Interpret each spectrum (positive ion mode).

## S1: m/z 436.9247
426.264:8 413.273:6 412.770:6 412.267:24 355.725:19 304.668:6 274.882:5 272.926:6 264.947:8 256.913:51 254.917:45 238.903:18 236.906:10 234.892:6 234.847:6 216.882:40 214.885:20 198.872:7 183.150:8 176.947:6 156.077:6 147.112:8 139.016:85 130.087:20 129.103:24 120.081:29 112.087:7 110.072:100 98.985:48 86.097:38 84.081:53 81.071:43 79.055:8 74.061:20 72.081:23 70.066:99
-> Likely inorganic or metal-containing ion. A better scan would help confirm this. Retention time: 2.3 min.

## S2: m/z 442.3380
117.091:33[C6H13O2+] 67.031:12 59.050:100[C3H7O+] 57.034:6[C3H5O+]
-> [M+NH4]+ of C21H44O8, probably PPG (7), CC(O)COC(C)COC(C)COC(C)COC(C)COC(C)COC(C)CO. Class: Organooxygen compounds. Retention time: 2.3 min.
Candidates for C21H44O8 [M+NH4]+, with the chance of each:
- PPG (7), CC(O)COC(C)COC(C)COC(C)COC(C)COC(C)COC(C)CO (75%)
- not listed (25%)

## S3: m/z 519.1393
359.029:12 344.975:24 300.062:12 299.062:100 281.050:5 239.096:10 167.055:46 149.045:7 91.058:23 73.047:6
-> Likely siloxane background ion. Retention time: 2.4 min.

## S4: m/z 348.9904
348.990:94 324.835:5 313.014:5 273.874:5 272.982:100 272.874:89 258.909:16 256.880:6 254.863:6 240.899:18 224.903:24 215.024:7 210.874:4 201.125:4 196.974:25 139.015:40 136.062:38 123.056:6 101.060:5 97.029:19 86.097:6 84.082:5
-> [M+Na]+ of C9H18Cl3O4P; best candidate, uncertain: Tris(1-chloro-2-propyl)phosphate, CC(CCl)OP(=O)(OC(C)CCl)OC(C)CCl. Retention time: 2.3 min.

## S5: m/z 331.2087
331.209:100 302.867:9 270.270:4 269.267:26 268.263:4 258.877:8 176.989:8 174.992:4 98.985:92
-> C15H32NaO6+; most likely C15H32O6 as [M+Na]+. No structure assigned. Another ion of the same compound would help confirm this. Retention time: 2.4 min.

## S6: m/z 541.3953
117.091:18[C6H13O2+] 101.060:23[C5H9O2+] 59.050:100[C3H7O+] 57.034:11[C3H5O+]
-> [M+H]+ of C27H56O10, probably PPG (9), CC(O)COC(C)COC(C)COC(C)COC(C)COC(C)COC(C)COC(C)COC(C)CO. Class: Organooxygen compounds. Retention time: 2.3 min.
Candidates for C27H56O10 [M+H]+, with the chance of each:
- PPG (9), CC(O)COC(C)COC(C)COC(C)COC(C)COC(C)COC(C)COC(C)COC(C)CO (71%)
- not listed (29%)

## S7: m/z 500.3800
175.133:4[C9H19O3+] 117.091:33[C6H13O2+] 59.050:100[C3H7O+] 57.034:9[C3H5O+]
-> [M+NH4]+ of C24H50O9, probably PPG (8), CC(O)COC(C)COC(C)COC(C)COC(C)COC(C)COC(C)COC(C)CO. Class: Organooxygen compounds. Retention time: 2.4 min.
Candidates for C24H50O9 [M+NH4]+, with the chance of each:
- PPG (8), CC(O)COC(C)COC(C)COC(C)COC(C)COC(C)COC(C)COC(C)CO (71%)
- CC(O)COC(C)COC(C)COC(C)COCC(C)OCC(C)OCC(C)OCC(C)O (6%)
- not listed (23%)

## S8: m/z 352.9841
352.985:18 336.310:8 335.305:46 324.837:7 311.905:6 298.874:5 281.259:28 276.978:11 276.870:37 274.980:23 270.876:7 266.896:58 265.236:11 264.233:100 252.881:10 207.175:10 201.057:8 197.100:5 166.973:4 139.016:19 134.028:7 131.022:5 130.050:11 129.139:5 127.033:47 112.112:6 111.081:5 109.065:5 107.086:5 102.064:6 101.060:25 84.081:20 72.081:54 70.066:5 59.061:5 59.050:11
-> By mass alone: 112.112 C7H14N+, 111.081 C7H11O+, 107.086 C8H11+, 101.060 C5H9O2+, 84.081 C5H10N+, 72.081 C4H10N+, 59.050 C3H7O+. Often a marker: 84.081 (lysine or pipecolate immonium); isomers are possible. Retention time: 2.3 min.

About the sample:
Source: Vulcanidas insolatus
MS platform: Q Exactive
Preparation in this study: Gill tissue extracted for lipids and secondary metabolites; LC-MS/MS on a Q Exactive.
Run details: material: gill tissue
Data set: Bathymodiolus comp
